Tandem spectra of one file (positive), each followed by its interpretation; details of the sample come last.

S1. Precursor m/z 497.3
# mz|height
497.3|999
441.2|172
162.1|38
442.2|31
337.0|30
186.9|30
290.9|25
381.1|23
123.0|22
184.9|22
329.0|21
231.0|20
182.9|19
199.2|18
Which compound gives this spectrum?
The ion is C28H43NaO4P+. This ion alone may not settle the call. RT 4.8 min.

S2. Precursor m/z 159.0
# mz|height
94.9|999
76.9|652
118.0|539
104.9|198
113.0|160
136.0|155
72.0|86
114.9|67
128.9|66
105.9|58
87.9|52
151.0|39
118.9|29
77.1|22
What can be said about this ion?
Reads as inorganic or metal-containing ion. RT 7.8 min.

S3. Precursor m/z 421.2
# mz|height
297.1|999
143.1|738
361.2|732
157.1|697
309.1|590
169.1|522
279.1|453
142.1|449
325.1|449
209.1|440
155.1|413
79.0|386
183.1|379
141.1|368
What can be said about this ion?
C22H29O8+; most likely C22H28O8 as [M+H]+. No structure assigned. RT 2.7 min.
Ranked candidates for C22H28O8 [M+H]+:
- 0.15 Teumarin, CC(=O)OCC12C(O)CC(C)C3(CC(c4ccoc4)OC3=O)C1CC(O)CC21CO1
- 0.04 CC(=O)OC1CC(C)C2(CC(O)c3ccoc3)C(=O)OCC13C2CCC(O)C31CO1
- 0.04 CC(=O)OC1CC(C)C2(CC(c3ccoc3)OC2=O)C2CCC(O)C3(CO3)C12CO
- 0.77 none of these

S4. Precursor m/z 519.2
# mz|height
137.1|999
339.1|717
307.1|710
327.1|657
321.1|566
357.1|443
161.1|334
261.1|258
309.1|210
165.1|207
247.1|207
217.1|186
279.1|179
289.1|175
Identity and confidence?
Tentatively COc1cc(C2Oc3c(OC)cc(C=CC=O)cc3C2COC2OC(CO)C(O)C(O)C2O)ccc1O or a related isomer (C26H30O11, [M+H]+). RT 2.5 min.
Ranked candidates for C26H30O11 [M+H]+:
- 0.20 COc1cc(C2Oc3c(OC)cc(C=CC=O)cc3C2COC2OC(CO)C(O)C(O)C2O)ccc1O
- 0.80 none of these

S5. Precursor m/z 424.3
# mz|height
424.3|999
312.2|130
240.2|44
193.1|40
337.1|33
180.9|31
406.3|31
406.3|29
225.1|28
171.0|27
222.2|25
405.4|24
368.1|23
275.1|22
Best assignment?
Tentatively CCCCC(CC)COC(=O)CCN(O)CCC(=O)OCC(CC)CCCC (C22H43NO5, [M+Na]+). This ion alone may not settle the call. RT 4.7 min.

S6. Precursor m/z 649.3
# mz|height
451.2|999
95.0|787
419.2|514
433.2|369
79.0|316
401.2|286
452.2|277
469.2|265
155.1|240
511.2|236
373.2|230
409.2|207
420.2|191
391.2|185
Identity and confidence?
Tentative composition C34H42NaO11+. This ion alone may not settle the call. RT 3.6 min.

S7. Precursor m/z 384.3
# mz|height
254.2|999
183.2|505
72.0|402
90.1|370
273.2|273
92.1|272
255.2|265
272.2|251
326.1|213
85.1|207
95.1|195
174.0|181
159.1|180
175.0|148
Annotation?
C23H46NO3+; most likely C23H45NO3 as [M+H]+. No structure assigned. RT 5.0 min.

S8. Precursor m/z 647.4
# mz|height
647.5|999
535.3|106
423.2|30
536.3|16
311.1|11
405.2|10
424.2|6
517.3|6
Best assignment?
Tentative composition C36H64NaO8+. RT 5.6 min.

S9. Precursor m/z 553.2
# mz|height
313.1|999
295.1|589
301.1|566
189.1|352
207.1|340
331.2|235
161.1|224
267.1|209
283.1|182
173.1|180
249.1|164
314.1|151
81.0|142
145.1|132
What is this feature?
Tentative composition C27H37O12+. RT 2.6 min.
Ranked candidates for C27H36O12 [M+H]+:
- 0.14 tinosposinenside A, CC(=O)OC1CCC(=O)C2(COC3OC(CO)C(O)C(O)C3O)CCC3C(=O)OC(c4ccoc4)CC3(C)C12
- 0.86 none of these

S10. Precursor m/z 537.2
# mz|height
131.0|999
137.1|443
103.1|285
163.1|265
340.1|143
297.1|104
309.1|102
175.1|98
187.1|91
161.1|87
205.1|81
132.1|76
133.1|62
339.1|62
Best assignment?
Tentative composition C30H33O9+. RT 2.5 min.

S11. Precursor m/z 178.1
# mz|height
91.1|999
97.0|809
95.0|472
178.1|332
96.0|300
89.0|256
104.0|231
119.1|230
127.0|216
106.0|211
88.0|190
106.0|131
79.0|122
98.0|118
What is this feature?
Tentative composition C11H16NO+. This scan alone may not settle the call. RT 3.9 min.

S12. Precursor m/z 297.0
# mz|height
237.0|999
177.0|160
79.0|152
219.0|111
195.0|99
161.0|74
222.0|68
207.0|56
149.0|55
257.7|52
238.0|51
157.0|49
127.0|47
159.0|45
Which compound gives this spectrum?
Reads as inorganic or metal-containing ion. RT 1.8 min.

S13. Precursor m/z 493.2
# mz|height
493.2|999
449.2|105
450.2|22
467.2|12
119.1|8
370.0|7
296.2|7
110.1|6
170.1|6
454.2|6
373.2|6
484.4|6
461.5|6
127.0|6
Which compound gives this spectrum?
Tentatively Methyl angolensate, C=C1C2CCC3(C)C(c4ccoc4)OC(=O)CC13OC1CC(=O)C(C)(C)C(CC(=O)OC)C12C or a related isomer (C27H34O7, [M+Na]+). This ion alone may not settle the call. RT 3.7 min.

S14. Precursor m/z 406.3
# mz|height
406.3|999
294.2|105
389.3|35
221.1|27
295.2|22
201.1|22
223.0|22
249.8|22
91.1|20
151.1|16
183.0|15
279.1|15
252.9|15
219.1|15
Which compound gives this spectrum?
The ion is C23H45NNaO3+. This ion alone may not settle the call. RT 5.0 min.

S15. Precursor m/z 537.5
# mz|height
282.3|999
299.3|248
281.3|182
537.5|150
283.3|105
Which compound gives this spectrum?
Tentatively N-[2-(hexadecanoylamino)ethyl]hexadecanamide, CCCCCCCCCCCCCCCC(=O)NCCNC(=O)CCCCCCCCCCCCCCC or a related isomer (C34H68N2O2, [M+H]+). RT 7.2 min.
Ranked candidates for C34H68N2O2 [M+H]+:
- 0.68 N-[2-(hexadecanoylamino)ethyl]hexadecanamide, CCCCCCCCCCCCCCCC(=O)NCCNC(=O)CCCCCCCCCCCCCCC
- 0.32 none of these

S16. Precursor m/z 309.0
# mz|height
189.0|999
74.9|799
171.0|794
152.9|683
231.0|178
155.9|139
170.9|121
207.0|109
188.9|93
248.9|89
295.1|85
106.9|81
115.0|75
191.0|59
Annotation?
Reads as inorganic or metal-containing ion. RT 3.8 min.

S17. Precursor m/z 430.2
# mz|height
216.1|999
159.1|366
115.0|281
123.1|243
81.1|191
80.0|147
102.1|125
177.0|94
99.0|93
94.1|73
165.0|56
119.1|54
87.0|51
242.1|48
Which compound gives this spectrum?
Likely COC(=O)CCC(=O)OCCN1C(C)(C)CC(OC(=O)CCC(=O)OC)CC1(C)C (C21H35NO8, [M+H]+). RT 2.4 min.
Ranked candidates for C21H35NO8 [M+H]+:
- 0.74 COC(=O)CCC(=O)OCCN1C(C)(C)CC(OC(=O)CCC(=O)OC)CC1(C)C
- 0.26 none of these

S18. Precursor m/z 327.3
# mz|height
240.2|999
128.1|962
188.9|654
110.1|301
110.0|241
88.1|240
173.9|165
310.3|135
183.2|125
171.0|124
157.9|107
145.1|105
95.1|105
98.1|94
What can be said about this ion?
Tentative composition C18H35N2O3+. RT 3.9 min.

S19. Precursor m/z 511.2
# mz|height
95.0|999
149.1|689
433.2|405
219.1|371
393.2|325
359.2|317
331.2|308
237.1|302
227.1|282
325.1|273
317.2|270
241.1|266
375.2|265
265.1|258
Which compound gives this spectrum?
Tentative composition C29H35O8+. This scan alone may not settle the call. RT 3.6 min.
Ranked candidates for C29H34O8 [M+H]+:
- 0.33 Nimbanal, COC(=O)CC1C2(C)C3=C(C)C(c4ccoc4)CC3OC2C(OC(C)=O)C2C(C)(C=O)C=CC(=O)C21C
- 0.67 none of these

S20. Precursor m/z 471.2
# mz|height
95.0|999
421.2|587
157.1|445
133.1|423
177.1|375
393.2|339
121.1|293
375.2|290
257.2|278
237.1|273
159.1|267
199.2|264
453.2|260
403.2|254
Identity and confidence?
Tentative composition C27H35O7+. RT 3.6 min.

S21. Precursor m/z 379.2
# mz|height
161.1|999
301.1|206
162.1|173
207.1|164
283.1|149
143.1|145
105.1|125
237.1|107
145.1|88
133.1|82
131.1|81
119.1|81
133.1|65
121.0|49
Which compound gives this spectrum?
C20H27O7+; most likely C20H26O7 as [M+H]+. No structure assigned. RT 2.6 min.

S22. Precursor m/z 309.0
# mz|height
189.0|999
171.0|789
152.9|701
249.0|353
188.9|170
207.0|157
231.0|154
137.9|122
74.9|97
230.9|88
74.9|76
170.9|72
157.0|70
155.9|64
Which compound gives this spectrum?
Reads as inorganic or metal-containing ion. RT 2.3 min.

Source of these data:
Instrument: Maxis II HD Bruker q-TOF
Run type: standard
Dataset: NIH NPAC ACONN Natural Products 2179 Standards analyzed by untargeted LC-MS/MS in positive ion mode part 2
